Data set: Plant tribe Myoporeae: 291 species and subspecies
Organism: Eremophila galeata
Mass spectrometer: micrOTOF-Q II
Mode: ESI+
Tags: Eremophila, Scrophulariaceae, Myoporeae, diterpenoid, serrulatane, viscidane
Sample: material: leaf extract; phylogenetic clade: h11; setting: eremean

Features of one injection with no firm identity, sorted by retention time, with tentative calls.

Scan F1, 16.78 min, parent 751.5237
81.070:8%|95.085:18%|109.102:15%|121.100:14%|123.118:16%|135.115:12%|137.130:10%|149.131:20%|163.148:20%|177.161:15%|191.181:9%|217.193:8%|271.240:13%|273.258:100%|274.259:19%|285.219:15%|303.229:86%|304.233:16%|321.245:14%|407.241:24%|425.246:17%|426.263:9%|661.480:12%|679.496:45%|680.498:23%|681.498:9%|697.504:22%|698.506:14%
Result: Ion formula probably C43H76O8P+. (p = 0.51).
Peak assignments: 81.070 C6H9+; 95.085 C7H11+; 109.102 C8H13+; 191.181 C14H23+; 217.193 C16H25+; 271.240 C20H31+; 273.258 C20H33+; 285.219 C20H29O+; 303.229 C20H31O2+; 321.245 C20H33O3+; 425.246 C23H38O5P+

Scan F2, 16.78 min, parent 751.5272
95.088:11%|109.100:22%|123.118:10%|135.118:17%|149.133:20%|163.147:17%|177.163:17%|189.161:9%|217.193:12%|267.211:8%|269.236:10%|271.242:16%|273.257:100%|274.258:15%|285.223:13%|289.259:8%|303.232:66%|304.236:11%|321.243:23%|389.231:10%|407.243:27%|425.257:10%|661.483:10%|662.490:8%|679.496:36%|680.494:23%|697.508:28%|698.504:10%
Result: Ion formula probably C43H76O8P+. (p = 0.51).
Peak assignments: 109.100 C8H13+; 177.163 C13H21+; 217.193 C16H25+; 271.242 C20H31+; 273.257 C20H33+; 285.223 C20H29O+; 303.232 C20H31O2+; 321.243 C20H33O3+

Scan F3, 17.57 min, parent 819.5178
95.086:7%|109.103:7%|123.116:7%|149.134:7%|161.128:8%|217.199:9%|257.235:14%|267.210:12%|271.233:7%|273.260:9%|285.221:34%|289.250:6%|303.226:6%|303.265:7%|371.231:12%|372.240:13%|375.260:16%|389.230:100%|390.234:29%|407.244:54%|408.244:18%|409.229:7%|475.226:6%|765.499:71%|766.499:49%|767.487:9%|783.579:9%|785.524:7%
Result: Ion formula probably C46H76O10P+.
Peak assignments: 95.086 C7H11+; 109.103 C8H13+; 273.260 C20H33+; 285.221 C20H29O+; 289.250 C20H33O+; 303.265 C21H35O+; 407.244 C23H35O6+; 475.226 C26H36O6P+; 767.487 C42H72O10P+ loss of C4H4

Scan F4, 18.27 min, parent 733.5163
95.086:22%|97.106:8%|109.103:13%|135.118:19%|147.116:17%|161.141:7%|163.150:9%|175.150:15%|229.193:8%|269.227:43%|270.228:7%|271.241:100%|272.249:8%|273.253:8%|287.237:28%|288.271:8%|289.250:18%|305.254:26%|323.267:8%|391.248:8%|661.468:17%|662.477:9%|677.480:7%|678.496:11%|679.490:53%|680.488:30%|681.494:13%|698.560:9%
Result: Ion formula probably C43H74O7P+. (p = 0.65).
Peak assignments: 95.086 C7H11+; 109.103 C8H13+; 147.116 C11H15+; 229.193 C17H25+; 269.227 C20H29+; 271.241 C20H31+; 287.237 C20H31O+; 289.250 C20H33O+; 323.267 C17H40O3P+; 661.468 C43H66O3P+ loss of H8O4

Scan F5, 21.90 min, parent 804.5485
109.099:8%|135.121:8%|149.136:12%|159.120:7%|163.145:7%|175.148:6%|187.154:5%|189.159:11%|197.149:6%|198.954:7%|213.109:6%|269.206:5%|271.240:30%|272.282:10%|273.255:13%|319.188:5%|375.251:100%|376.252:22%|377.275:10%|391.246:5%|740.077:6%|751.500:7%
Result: Ion formula probably C46H79NO8P+. (p = 0.51).
Peak assignments: 271.240 C20H31+; 273.255 C20H33+; 319.188 C19H27O4+; 375.251 C23H35O4+; 751.500 C46H72O6P+ loss of 2 H2O + NH3

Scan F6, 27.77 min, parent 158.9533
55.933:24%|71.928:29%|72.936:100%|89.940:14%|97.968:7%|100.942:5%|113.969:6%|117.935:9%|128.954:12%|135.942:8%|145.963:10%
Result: Likely inorganic or metal-containing ion. (p = 0.80)

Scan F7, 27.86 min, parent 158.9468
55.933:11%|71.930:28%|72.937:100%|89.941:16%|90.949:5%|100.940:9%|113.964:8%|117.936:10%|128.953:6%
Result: Likely inorganic or metal-containing ion. (p = 0.80)

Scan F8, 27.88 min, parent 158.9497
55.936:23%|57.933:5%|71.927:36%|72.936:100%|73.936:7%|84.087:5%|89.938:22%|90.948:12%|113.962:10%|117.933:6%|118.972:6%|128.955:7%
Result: Likely inorganic or metal-containing ion. (p = 0.80)
